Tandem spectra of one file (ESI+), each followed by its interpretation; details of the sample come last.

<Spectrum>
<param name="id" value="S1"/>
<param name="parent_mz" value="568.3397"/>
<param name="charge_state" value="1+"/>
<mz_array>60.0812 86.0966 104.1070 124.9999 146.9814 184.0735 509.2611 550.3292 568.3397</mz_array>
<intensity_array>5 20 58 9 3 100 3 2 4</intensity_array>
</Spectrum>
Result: A weak lead: LPC 22:6, C30H50NO7P, [M+H]+. Confidence 0.56. Elutes at 6.3 min.
Peak assignments: m/z 568.3397 C30H51NO7P+ precursor; m/z 184.0735 C5H15NO4P+; m/z 124.9999 C2H6O4P+; m/z 104.1070 C5H14NO+; m/z 86.0966 C5H12N+; m/z 60.0812 C3H10N+

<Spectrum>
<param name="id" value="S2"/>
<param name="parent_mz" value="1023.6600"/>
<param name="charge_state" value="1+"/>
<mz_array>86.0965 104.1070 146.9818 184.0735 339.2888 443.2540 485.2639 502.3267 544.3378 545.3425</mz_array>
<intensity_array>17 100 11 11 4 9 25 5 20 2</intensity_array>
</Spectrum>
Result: Low-mass fragments fit 104.1070 C5H14NO+, 86.0965 C5H12N+. Possible markers: 104.1070 (choline). No confident formula. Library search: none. Elutes at 6.3 min.

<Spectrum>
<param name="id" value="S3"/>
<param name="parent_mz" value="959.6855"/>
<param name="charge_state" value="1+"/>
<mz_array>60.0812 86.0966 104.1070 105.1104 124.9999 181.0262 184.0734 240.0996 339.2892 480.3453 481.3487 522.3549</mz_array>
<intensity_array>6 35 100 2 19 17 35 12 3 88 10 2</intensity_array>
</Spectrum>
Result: Ion formula probably C48H101N2O12P2+. Confidence 0.69. Elutes at 6.4 min.
Peak assignments: m/z 240.0996 C8H19NO5P+; m/z 184.0734 C5H15NO4P+; m/z 181.0262 C5H10O5P+; m/z 124.9999 C2H6O4P+; m/z 104.1070 C5H14NO+; m/z 86.0966 C5H12N+; m/z 60.0812 C3H10N+

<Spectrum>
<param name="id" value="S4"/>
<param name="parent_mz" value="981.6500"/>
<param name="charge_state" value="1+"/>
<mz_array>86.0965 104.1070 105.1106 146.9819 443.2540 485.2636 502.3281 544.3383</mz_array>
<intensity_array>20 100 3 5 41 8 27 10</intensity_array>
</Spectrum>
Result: Low-mass fragments fit 104.1070 C5H14NO+, 86.0965 C5H12N+. Possible markers: 104.1070 (choline), 86.0965 (leucine or isoleucine immonium). No confident formula. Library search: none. Elutes at 6.4 min.

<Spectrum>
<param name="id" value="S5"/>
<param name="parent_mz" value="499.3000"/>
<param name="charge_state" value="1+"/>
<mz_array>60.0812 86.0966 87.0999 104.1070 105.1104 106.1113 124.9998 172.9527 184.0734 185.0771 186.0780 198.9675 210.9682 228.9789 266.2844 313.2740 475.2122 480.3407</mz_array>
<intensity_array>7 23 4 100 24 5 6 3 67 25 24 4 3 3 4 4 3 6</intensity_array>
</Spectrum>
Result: Low-mass fragments fit 104.1070 C5H14NO+, 86.0966 C5H12N+, 60.0812 C3H10N+. Possible markers: 104.1070 (choline). No confident formula. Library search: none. Elutes at 6.4 min.

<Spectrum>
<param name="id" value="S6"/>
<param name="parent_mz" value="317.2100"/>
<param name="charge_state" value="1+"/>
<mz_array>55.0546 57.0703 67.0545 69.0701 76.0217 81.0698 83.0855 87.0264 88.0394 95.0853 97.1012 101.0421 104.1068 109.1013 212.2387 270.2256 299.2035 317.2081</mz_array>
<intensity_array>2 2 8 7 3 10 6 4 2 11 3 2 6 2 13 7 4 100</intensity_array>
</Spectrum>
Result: Ion formula probably C18H30NaO3+. This ion alone may not settle the call. Confidence 0.84. Elutes at 6.4 min.
Peak assignments: m/z 317.2081 C18H30NaO3+ precursor; m/z 109.1013 C8H13+; m/z 97.1012 C7H13+; m/z 95.0853 C7H11+; m/z 83.0855 C6H11+; m/z 81.0698 C6H9+; m/z 69.0701 C5H9+; m/z 67.0545 C5H7+; m/z 57.0703 C4H9+; m/z 55.0546 C4H7+

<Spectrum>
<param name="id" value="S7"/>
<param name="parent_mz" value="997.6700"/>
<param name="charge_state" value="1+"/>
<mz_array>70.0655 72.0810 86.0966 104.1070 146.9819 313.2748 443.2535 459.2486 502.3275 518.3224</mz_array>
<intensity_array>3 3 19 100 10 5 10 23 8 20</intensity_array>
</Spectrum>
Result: Low-mass fragments fit 104.1070 C5H14NO+, 86.0966 C5H12N+. Possible markers: 104.1070 (choline). No confident formula. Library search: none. Elutes at 6.4 min.

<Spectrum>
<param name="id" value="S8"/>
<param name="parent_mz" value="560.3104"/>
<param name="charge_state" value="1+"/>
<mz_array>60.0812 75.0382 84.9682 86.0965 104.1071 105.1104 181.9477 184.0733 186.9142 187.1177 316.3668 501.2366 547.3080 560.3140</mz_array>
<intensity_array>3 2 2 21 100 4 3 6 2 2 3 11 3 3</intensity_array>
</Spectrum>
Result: Probably LPC 18:1, C26H52NO7P, as [M+K]+. Confidence 0.88. Elutes at 6.4 min.
Peak assignments: m/z 560.3140 C26H52KNO7P+ precursor; m/z 501.2366 C23H43KO7P+ loss of C3H9N; m/z 104.1071 C5H14NO+; m/z 86.0965 C5H12N+

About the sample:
Sample origin: Mus musculus
MS platform: Q Exactive
Preparation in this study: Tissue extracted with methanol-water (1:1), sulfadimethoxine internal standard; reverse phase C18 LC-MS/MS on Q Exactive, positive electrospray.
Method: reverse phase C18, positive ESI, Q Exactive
Extract: methanol-water (1:1)
Material: stomach
Dataset: ABX 3D Mouse Plates 1-16
MassIVE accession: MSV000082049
